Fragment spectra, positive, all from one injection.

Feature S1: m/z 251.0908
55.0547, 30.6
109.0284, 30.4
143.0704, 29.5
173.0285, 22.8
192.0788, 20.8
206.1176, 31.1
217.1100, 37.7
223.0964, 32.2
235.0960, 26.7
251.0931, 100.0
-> Neutral losses: CO to 223.0964. Low-mass fragments fit 55.0547 C4H7+. tR 1.6 min.

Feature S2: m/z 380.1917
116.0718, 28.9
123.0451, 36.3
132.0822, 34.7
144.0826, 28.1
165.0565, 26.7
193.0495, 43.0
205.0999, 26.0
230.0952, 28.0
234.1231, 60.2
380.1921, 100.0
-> No annotation. tR 1.4 min.

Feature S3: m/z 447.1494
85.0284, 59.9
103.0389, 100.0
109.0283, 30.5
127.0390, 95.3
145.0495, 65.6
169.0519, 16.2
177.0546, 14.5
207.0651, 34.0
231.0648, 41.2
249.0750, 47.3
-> Tentatively COc1cc(OC2OC(COC(=O)CC(C)(O)CC(=O)O)C(O)C(O)C2O)ccc1O or a related isomer (C19H26O12, [M+H]+). Confidence 0.51. tR 1.6 min.
Chance of each structure for C19H26O12 [M+H]+: COc1cc(OC2OC(COC(=O)CC(C)(O)CC(=O)O)C(O)C(O)C2O)ccc1O: 23% | something else: 77%
Peak assignments: 249.0750 C13H13O5+ | 231.0648 C13H11O4+ | 207.0651 C11H11O4+ | 177.0546 C10H9O3+ | 145.0495 C6H9O4+ | 127.0390 C6H7O3+ | 109.0283 C6H5O2+ | 103.0389 C4H7O3+ | 85.0284 C4H5O2+

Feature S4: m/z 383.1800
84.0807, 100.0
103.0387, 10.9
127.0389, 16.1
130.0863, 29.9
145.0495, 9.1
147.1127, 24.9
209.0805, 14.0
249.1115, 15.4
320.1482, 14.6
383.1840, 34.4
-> Best ion formula, uncertain: C18H27N2O7+. Class: Carboxylic acids and derivatives. Confidence 0.72. tR 1.6 min.
Peak assignments: 383.1840 C18H27N2O7+ (precursor) | 320.1482 C17H22NO5+ loss of CH5NO2 | 249.1115 C14H17O4+ | 209.0805 C11H13O4+ | 147.1127 C6H15N2O2+ | 145.0495 C6H9O4+ | 130.0863 C6H12NO2+ | 127.0389 C6H7O3+ | 103.0387 C4H7O3+ | 84.0807 C5H10N+

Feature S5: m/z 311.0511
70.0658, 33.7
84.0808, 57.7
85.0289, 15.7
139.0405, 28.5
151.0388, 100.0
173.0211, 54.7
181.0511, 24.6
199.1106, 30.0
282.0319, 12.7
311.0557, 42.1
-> Formula candidates: C13H15N2O3S2+ (score 0.33, explains 66%). Low-mass fragments fit 85.0289 C4H5O2+, 84.0808 C5H10N+, 70.0658 C4H8N+. Often a marker: 84.0808 (lysine or pipecolate immonium), 70.0658 (proline immonium); isomers are possible. tR 1.4 min.

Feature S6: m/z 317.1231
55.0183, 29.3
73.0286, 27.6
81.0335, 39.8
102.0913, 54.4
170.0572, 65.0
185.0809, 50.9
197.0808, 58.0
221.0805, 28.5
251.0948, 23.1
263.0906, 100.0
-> Neutral losses: 3 H2O to 263.0906, C5H8O4 to 185.0809. Low-mass fragments fit 73.0286 C3H5O2+, 55.0183 C3H3O+. tR 1.6 min.

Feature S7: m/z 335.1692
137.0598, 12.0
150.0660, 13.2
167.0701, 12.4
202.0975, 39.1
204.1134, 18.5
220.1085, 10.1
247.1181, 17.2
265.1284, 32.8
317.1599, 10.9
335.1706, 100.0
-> Neutral losses: H2O to 317.1599. tR 1.7 min.

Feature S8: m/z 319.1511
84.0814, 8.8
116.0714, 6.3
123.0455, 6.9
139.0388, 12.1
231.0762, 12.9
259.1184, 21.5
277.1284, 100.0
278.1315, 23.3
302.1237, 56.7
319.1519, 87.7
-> Best ion formula, uncertain: C14H19N6O3+. Confidence 0.77. tR 1.4 min.
Peak assignments: 319.1519 C14H19N6O3+ (precursor) | 302.1237 C14H16N5O3+ loss of NH3 | 277.1284 C13H17N4O3+ loss of CH2N2 | 259.1184 C13H15N4O2+ loss of CH4N2O | 231.0762 C12H11N2O3+ loss of C2H8N4 | 139.0388 C7H7O3+ | 116.0714 C5H10NO2+ | 84.0814 C5H10N+

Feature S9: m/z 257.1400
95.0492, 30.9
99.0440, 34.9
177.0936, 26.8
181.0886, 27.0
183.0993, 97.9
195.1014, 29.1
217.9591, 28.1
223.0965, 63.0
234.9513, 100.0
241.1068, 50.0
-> Not annotated. tR 1.5 min.

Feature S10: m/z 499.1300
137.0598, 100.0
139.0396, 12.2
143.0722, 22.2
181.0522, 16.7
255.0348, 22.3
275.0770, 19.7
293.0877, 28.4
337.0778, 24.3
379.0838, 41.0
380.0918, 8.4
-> Neutral losses: C6H10O5 to 337.0778. Low-mass fragments fit 139.0396 C7H7O3+. tR 1.4 min.

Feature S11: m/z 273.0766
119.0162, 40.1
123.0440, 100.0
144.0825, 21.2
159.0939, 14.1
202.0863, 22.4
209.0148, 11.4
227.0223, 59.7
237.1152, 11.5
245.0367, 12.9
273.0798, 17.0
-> Not annotated. tR 1.4 min.

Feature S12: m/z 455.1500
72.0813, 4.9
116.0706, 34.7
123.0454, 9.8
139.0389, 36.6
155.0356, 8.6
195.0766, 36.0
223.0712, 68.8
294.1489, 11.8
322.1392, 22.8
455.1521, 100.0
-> Low-mass fragments fit 116.0706 C5H10NO2+, 72.0813 C4H10N+. tR 1.4 min.

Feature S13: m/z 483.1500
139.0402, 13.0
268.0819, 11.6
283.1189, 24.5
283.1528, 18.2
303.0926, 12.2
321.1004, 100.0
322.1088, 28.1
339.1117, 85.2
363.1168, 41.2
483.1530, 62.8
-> No annotation. tR 1.4 min.

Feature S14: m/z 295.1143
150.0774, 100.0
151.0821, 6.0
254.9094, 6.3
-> Best ion formula, uncertain: C11H15N6O4+. Confidence 0.56. tR 1.5 min.
Chance of each structure for C11H14N6O4 [M+H]+: CNc1ncnc2c1ncn2C1OC(C(=O)O)C(N)C1O: 16% | CC(O)C(NC(=O)N(C)c1ncnc2nc[nH]c12)C(=O)O: 4% | something else: 80%
Peak assignments: 150.0774 C6H8N5+

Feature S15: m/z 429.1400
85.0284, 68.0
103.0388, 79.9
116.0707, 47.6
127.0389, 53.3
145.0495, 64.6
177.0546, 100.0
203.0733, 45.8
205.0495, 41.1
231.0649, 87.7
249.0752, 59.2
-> Formula candidates: C20H21N4O7+ (score 0.14, explains 96%). Neutral losses: C6H12O6 to 249.0752. Low-mass fragments fit 116.0707 C5H10NO2+, 103.0388 C4H7O3+, 85.0284 C4H5O2+. tR 1.6 min.

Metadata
Organism: Homo sapiens
Acquired on: Q Exactive
Preparation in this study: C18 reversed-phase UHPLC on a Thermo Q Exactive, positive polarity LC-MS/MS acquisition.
Material: feces
Method: C18 RP-UHPLC, positive mode, Q Exactive
Dataset: ONR HumanStudy
Repository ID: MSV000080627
